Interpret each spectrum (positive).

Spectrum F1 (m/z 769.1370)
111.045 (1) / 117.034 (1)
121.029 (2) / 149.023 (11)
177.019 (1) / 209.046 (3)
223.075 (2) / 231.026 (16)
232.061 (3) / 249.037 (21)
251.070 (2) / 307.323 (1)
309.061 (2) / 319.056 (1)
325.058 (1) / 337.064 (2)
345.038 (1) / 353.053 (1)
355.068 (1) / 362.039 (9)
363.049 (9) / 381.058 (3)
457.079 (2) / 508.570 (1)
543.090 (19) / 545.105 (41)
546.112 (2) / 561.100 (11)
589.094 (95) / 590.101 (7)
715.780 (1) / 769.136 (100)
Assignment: Tentative composition C37H30NaO17+. CE 27.5.
Peak formulas, by exact mass: 149.023 = C8H5O3+; 231.026 = C10H8NaO5+; 249.037 = C10H10NaO6+; 363.049 = C18H12NaO7+; 543.090 = C27H20NaO11+; 545.105 = C27H22NaO11+; 561.100 = C27H22NaO12+; 589.094 = C28H22NaO13+; 769.136 = precursor

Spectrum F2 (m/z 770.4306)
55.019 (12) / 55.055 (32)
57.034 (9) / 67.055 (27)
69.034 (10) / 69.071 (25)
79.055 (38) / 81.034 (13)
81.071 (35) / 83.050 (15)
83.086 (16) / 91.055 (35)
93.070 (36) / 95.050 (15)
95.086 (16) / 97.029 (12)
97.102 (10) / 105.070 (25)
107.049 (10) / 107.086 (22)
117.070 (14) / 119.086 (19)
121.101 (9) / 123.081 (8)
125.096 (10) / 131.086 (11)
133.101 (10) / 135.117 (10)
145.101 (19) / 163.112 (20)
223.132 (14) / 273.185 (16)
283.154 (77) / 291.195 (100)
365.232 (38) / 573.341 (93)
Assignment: Likely formula C39H60O14 ([M+NH4]+, ion C39H64NO14+). CE 27.5.
Peak formulas, by exact mass: 55.019 = C3H3O+; 55.055 = C4H7+; 57.034 = C3H5O+; 67.055 = C5H7+; 69.034 = C4H5O+; 69.071 = C5H9+; 79.055 = C6H7+; 81.034 = C5H5O+; 81.071 = C6H9+; 83.050 = C5H7O+; 83.086 = C6H11+; 91.055 = C7H7+; 93.070 = C7H9+; 95.050 = C6H7O+; 95.086 = C7H11+; 97.029 = C5H5O2+; 97.102 = C7H13+; 105.070 = C8H9+; 107.049 = C7H7O+; 107.086 = C8H11+; 117.070 = C9H9+; 119.086 = C9H11+; 121.101 = C9H13+; 123.081 = C8H11O+; 125.096 = C8H13O+; 131.086 = C10H11+; 133.101 = C10H13+; 135.117 = C10H15+; 145.101 = C11H13+; 163.112 = C11H15O+; 223.132 = C13H19O3+; 273.185 = C18H25O2+; 283.154 = C15H23O5+; 291.195 = C18H27O3+; 365.232 = C21H33O5+; 573.341 = C33H49O8+

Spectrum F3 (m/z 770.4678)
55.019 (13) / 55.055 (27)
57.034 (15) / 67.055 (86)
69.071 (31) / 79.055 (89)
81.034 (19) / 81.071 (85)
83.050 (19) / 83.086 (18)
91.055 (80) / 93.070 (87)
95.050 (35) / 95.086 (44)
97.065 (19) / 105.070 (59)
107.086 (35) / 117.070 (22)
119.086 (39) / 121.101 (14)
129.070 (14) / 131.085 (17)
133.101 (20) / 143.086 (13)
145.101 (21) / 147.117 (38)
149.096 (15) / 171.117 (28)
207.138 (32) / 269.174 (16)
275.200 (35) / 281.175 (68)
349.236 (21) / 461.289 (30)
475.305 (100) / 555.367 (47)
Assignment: Low-mass fragments fit 171.117 C13H15+, 149.096 C10H13O+, 147.117 C11H15+, 145.101 C11H13+, 143.086 C11H11+, 133.101 C10H13+, 131.085 C10H11+, 129.070 C10H9+, 121.101 C9H13+, 119.086 C9H11+, 117.070 C9H9+, 107.086 C8H11+, 105.070 C8H9+, 97.065 C6H9O+, 95.086 C7H11+, 95.050 C6H7O+, 93.070 C7H9+, 91.055 C7H7+, 81.071 C6H9+, 81.034 C5H5O+, 79.055 C6H7+. Often a marker: 91.055 (benzyl or tropylium); isomers are possible. No formula scored well. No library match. CE 27.5.
